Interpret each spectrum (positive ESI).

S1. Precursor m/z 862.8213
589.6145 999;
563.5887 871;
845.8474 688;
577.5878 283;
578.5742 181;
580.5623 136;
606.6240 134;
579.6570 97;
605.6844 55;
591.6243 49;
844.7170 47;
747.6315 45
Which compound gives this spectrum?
Tentative composition C55H108NO5+. A better scan would help confirm this. Eluted at 4247 s.

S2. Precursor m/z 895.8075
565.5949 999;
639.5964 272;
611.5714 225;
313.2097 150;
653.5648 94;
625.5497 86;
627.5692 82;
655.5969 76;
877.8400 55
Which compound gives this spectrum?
Ion formula C59H107O5+; adduct and structure open. A better scan would help confirm this. Eluted at 4257 s.

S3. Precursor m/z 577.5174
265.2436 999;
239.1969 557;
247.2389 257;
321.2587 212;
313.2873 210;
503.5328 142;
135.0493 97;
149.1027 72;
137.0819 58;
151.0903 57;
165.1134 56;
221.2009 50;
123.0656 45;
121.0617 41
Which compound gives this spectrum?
Tentative composition C37H69O4+. A better scan would help confirm this. Some main peaks are unassigned, so the spectrum may be mixed. Eluted at 4229 s.

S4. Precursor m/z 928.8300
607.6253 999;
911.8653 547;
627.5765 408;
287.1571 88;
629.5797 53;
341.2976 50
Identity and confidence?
Tentative composition C59H110NO6+. A better scan would help confirm this. (p = 0.82). Eluted at 4234 s.

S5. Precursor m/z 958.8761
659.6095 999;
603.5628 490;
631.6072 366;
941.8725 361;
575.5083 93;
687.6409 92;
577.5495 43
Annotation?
Tentative composition C61H116NO6+. A better scan would help confirm this. Eluted at 4270 s.

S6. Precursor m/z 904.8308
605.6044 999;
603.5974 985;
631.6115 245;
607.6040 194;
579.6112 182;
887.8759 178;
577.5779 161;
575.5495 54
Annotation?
Ion formula C57H110NO6+; adduct and structure open. A better scan would help confirm this. Eluted at 4246 s.

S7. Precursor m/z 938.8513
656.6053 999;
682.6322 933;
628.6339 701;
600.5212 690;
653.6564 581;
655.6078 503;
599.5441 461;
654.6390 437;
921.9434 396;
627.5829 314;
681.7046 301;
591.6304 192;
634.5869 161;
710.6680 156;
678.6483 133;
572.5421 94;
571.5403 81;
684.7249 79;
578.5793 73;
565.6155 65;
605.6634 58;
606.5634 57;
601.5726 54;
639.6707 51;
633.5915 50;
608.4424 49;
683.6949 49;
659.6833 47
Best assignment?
Tentative composition C61H112NO5+. This ion alone may not settle the call. Eluted at 4272 s.

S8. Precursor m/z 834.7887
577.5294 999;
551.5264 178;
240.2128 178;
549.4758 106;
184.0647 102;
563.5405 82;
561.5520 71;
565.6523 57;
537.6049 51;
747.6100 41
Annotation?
Tentative composition C53H104NO5+. Some main peaks are unassigned, so the spectrum may be mixed. Eluted at 4254 s.

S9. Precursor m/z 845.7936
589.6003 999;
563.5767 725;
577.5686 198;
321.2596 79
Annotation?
Tentative composition C55H105O5+. A better scan would help confirm this. Some main peaks are unassigned, so the spectrum may be mixed. Eluted at 4255 s.

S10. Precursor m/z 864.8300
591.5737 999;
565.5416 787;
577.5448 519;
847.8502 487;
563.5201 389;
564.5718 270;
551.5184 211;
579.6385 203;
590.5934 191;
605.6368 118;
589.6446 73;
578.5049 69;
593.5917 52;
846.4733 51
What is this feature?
Tentative composition C55H108NO5+. What was isolated is the M+2 isotope of that ion. Eluted at 4252 s.

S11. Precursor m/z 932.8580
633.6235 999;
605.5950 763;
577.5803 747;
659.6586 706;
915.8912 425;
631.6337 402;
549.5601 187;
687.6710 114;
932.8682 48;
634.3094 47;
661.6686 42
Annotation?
Ion formula C59H114NO6+; adduct and structure open. A better scan would help confirm this. Eluted at 4270 s.

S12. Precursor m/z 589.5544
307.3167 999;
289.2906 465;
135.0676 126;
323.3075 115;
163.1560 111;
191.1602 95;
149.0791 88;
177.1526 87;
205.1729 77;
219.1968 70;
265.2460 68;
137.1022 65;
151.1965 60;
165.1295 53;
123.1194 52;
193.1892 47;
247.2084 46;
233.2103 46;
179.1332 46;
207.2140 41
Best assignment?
Tentative composition C39H73O3+. Some main peaks are unassigned, so the spectrum may be mixed. Eluted at 4248 s.

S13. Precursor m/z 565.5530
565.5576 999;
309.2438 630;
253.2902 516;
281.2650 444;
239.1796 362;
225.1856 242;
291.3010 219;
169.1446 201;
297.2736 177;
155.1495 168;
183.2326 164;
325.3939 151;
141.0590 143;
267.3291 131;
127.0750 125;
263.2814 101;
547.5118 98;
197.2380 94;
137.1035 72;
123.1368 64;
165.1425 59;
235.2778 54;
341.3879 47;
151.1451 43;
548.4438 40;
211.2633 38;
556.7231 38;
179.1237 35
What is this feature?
Fragments with one fitting formula: 169.1446 C8H17N4+, 127.0750 C7H11O2+. Eluted at 4236 s.

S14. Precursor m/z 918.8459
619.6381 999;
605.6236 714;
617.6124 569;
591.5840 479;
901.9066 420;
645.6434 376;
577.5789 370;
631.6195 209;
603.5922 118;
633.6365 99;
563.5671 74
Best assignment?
Tentative composition C58H112NO6+. (p = 0.62). Eluted at 4243 s.
Peak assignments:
605.6236 = C41H81O2+
619.6381 = C42H83O2+

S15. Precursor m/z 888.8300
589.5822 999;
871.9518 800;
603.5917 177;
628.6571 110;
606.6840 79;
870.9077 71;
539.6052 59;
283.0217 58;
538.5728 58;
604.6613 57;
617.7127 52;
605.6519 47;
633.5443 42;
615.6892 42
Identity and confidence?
Tentative composition C57H108NO5+. What was isolated is the M+2 isotope of that ion. Eluted at 4244 s.

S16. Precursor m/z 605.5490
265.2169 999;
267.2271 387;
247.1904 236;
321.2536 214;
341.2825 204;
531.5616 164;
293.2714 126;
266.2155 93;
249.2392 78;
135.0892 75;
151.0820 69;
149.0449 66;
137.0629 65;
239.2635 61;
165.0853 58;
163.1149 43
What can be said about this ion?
Tentative composition C39H73O4+. (p = 0.58). Eluted at 4249 s.
Peak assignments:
247.1904 = C13H27O4+
265.2169 = C17H29O2+

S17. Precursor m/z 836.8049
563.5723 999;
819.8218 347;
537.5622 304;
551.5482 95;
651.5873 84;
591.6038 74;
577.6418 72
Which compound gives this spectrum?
Tentative composition C53H106NO5+. A better scan would help confirm this. Eluted at 4263 s.

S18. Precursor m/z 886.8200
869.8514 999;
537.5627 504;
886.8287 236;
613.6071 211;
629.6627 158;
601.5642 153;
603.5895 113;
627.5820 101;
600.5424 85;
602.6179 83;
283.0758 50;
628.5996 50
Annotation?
Tentative composition C57H108NO5+. A better scan would help confirm this. Eluted at 4238 s.

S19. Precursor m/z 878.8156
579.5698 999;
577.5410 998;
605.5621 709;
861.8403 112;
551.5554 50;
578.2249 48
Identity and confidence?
Tentative composition C55H108NO6+. A better scan would help confirm this. (p = 0.75). Eluted at 4246 s.
Peak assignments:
579.5698 = C38H75O3+

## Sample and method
Source: Homo sapiens
Mass spectrometer: LTQ Orbitrap Velos
Preparation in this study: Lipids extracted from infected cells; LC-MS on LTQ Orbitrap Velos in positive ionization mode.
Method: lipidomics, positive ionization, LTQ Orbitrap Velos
Dose: MOI 5
Strain: 2B4
Treatment: icSARS-CoV infection
Material: cells
Time: 60 h post-infection
Data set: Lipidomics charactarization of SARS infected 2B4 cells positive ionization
Tags: proteomics
